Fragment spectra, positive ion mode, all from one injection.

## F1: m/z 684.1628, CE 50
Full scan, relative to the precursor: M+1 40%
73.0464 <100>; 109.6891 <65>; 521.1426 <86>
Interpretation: Likely siloxane background ion. (p = 0.95). It comes off at 2.8 min.

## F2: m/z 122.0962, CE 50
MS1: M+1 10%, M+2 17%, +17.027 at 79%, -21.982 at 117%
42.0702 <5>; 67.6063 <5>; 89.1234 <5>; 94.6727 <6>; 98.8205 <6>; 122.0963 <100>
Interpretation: Ion formula probably C8H12N+. This ion alone may not settle the call. It comes off at 2.8 min.

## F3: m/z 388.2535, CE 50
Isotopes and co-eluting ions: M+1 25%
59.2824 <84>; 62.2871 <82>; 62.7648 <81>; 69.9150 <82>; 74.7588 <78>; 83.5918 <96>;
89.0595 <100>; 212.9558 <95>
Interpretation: [M+NH4]+ of C16H34O9, probably Octaethylene glycol, OCCOCCOCCOCCOCCOCCOCCOCCO. Much of the strong signal is not assigned to this ion. It comes off at 2.8 min.

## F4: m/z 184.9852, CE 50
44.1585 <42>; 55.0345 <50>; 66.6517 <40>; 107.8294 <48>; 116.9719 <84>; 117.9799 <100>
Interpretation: Likely inorganic or metal-containing ion. This scan alone may not settle the call. (p = 0.78). It comes off at 2.8 min.

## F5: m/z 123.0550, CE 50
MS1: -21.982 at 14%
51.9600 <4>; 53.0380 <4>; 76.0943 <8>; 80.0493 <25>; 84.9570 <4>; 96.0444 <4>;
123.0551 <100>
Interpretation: Tentatively Nicotinamide, NC(=O)c1cccnc1 (C6H6N2O, [M+H]+). Likely class: Pyridines and derivatives. (p = 0.61). It comes off at 2.8 min.
Peak assignments: 53.0380 = C4H5+ (C2H2N2O lost); 80.0493 = C5H6N+ (HNCO lost); 96.0444 = C5H6NO+ (HCN lost); 123.0551 = precursor
Ranked candidates for C6H6N2O [M+H]+: Nicotinamide, NC(=O)c1cccnc1 (0.61); Isonicotinamide, NC(=O)c1ccncc1 (0.12); none of these (0.27)

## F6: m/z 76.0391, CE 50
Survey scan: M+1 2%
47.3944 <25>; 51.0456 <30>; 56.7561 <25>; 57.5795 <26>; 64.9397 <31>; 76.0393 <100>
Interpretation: Ion formula probably C2H6NO2+. This scan alone may not settle the call. Much of the strong signal is not assigned to this ion. It comes off at 2.8 min.

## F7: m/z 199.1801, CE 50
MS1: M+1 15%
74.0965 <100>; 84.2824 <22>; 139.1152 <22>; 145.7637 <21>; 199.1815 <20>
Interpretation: Ion C11H23N2O+, likely [M+H]+ of C11H22N2O; structure open. This scan alone may not settle the call. (p = 0.77). It comes off at 2.8 min.
Peak assignments: 74.0965 = C4H12N+ (C7H11NO lost); 199.1815 = precursor
Ranked candidates for C11H22N2O [M+H]+: 3-cyclohexyl-1,1-diethylurea, CCN(CC)C(=O)NC1CCCCC1 (0.32); none of these (0.68)

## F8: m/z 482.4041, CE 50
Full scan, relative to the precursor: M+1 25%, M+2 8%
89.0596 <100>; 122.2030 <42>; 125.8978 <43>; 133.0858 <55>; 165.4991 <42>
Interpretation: Ion C25H56NO7+, likely [M+NH4]+ of C25H52O7; structure open. This scan alone may not settle the call. (p = 0.83). It comes off at 2.8 min.
Ranked candidates for C25H52O7 [M+NH4]+: CCCCCCCCCCCCCOCCOCCOCCOCCOCCOCCO (0.23); CC(C)CCCCCCCCCCOCCOCCOCCOCCOCCOCCO (0.04); none of these (0.73)

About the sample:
Sample origin: Homo sapiens (uninfected)
Mass spectrometer: Thermo Orbitrap Exploris 240
This injection: dose: 41 µM; health: uninfected; time: 12 h; material: red blood cells; chromatography: HILIC; Atlantis Premier BEH Z-HILIC (100 x 2.1mm, 1.7um)
Study: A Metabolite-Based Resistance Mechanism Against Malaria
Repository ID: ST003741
